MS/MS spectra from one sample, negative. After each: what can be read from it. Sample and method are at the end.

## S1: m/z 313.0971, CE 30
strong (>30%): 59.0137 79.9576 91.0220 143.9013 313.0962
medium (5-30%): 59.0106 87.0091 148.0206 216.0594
No confident formula. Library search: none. The spectrum may be mixed. Retention time: 1.3 min.

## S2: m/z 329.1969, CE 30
strong (>30%): 59.0139 [C2H3O2-] 87.0088 [C3H3O3-]
medium (5-30%): 52.8369 62.7303 94.1776 247.4224
Ion formula probably C17H29O6-. The spectrum may be mixed. Retention time: 1.3 min.

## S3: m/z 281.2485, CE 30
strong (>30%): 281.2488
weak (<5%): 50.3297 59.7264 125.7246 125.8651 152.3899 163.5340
Composition C18H33O2-; not identified further. A better scan would help confirm this. Retention time: 1.3 min.

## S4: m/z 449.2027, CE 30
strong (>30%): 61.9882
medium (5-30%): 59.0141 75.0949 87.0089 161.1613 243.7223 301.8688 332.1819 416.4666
Composition C20H33O11-; not identified further. This ion alone may not settle the call. Much of the strong signal is not assigned to this ion. The spectrum may be mixed. Retention time: 1.3 min.

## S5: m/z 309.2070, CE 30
strong (>30%): 59.0137 [C2H3O2-] 291.0915 291.1959 [C18H27O3-]
medium (5-30%): 167.9269 171.1034 [C9H15O3-] 174.1685 309.2090 [C18H29O4- (precursor)]
Ion formula probably C18H29O4-. The spectrum may be mixed. Retention time: 1.3 min.

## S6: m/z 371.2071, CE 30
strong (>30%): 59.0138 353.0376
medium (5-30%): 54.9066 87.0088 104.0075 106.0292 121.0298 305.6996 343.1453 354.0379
Ion formula probably C19H31O7-. A better scan would help confirm this. Much of the strong signal is not assigned to this ion. The spectrum may be mixed. Retention time: 1.3 min.

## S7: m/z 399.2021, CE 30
strong (>30%): 59.0139 [C2H3O2-]
medium (5-30%): 87.0089 [C3H3O3-] 99.0457 [C5H7O2-] 115.0510 196.0269
Ion formula probably C20H31O8-. The spectrum may be mixed. Retention time: 1.4 min.

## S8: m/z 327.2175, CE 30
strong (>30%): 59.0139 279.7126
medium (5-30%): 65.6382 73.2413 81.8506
Ion formula probably C18H31O5-. A better scan would help confirm this. The spectrum may be mixed. Retention time: 1.3 min.

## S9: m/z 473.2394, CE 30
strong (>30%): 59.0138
No confident formula. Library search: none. The spectrum may be mixed. Retention time: 1.4 min.

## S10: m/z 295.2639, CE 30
strong (>30%): 59.0138 [C2H3O2-] 235.1015 295.2655 [C19H35O2- (precursor)]
medium (5-30%): 57.0349 [C3H5O-] 61.0183 210.0934 213.1495
Ion formula probably C19H35O2-. A better scan would help confirm this. The spectrum may be mixed. Retention time: 1.3 min.

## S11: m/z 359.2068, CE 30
strong (>30%): 59.0138 [C2H3O2-] 299.0267
weak (<5%): 137.1644 300.0297
Ion formula probably C18H31O7-. A better scan would help confirm this. The spectrum may be mixed. Retention time: 1.4 min.

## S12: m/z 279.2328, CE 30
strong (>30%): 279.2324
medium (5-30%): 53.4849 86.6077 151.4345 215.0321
Composition C18H31O2-; not identified further. A better scan would help confirm this. Retention time: 1.3 min.

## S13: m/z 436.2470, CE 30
strong (>30%): 436.2473 [C20H39NO7P- (precursor)]
medium (5-30%): 61.9882 78.9590 [O3P-] 152.9959 [C3H6O5P-] 171.0068 [C3H8O6P-] 362.2085
weak (<5%): 113.0608 [C6H9O2-] 331.8352 431.3138
Ion formula probably C20H39NO7P-. Likely class: Glycerophospholipids. Retention time: 1.3 min.

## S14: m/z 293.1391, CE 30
strong (>30%): 59.0138 [C2H3O2-] 233.1035
weak (<5%): 217.0720 234.1054 293.1391 [C16H21O5- (precursor)]
Ion formula probably C16H21O5-. The spectrum may be mixed. Retention time: 1.4 min.

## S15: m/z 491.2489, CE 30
strong (>30%): 61.9884 295.2272 [C18H31O3-]
medium (5-30%): 59.0139 [C2H3O2-] 67.8749 80.3980 122.5309
Ion formula probably C23H39O11-. This ion alone may not settle the call. The spectrum may be mixed. Retention time: 1.3 min.

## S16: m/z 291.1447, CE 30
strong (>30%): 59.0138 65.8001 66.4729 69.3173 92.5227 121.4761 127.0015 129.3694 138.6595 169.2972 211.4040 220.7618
Ion formula probably C13H23O7-. Much of the strong signal is not assigned to this ion. The spectrum may be mixed. Retention time: 1.4 min.

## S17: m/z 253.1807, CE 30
strong (>30%): 209.1556 [C13H21O2-] 253.1822 [C15H25O3- (precursor)]
medium (5-30%): 168.0167 179.8111
Likely formula C15H26O3 ([M-H]-, ion C15H25O3-). The spectrum may be mixed. Retention time: 1.4 min.

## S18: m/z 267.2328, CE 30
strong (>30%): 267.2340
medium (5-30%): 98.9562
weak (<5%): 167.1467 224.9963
Ion formula probably C17H31O2-. The spectrum may be mixed. Retention time: 1.4 min.

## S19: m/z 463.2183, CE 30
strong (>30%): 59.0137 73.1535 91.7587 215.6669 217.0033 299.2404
Composition C21H35O11-; not identified further. This ion alone may not settle the call. Much of the strong signal is not assigned to this ion. The spectrum may be mixed. Retention time: 1.4 min.

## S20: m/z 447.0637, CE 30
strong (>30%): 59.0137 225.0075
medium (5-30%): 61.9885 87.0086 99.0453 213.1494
No confident formula. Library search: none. The spectrum may be mixed. Retention time: 1.4 min.

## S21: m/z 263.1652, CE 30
strong (>30%): 55.4912 59.0139 [C2H3O2-] 152.0484 [C8H8O3-•]
medium (5-30%): 163.8392
Composition C16H23O3-; not identified further. Retention time: 1.4 min.

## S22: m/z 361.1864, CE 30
strong (>30%): 59.0138 [C2H3O2-]
medium (5-30%): 57.0346 [C3H5O-] 59.6097 60.2810 79.2924 98.5952 138.6792 347.4966
Composition C17H29O8-; not identified further. The spectrum may be mixed. Retention time: 1.3 min.

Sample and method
Organism: Caenorhabditis elegans
MS platform: Thermo Orbitrap ID-X Tribrid
Sample metadata: medium: NGM plates with OP50, 51 mM NaCl; material: whole worms (day 1 adults); time: day 1 adult; method: negative mode lipidomics, C18; genotype: osm-8(dr170) mutant; sample source: C.Elegans tissue
Study: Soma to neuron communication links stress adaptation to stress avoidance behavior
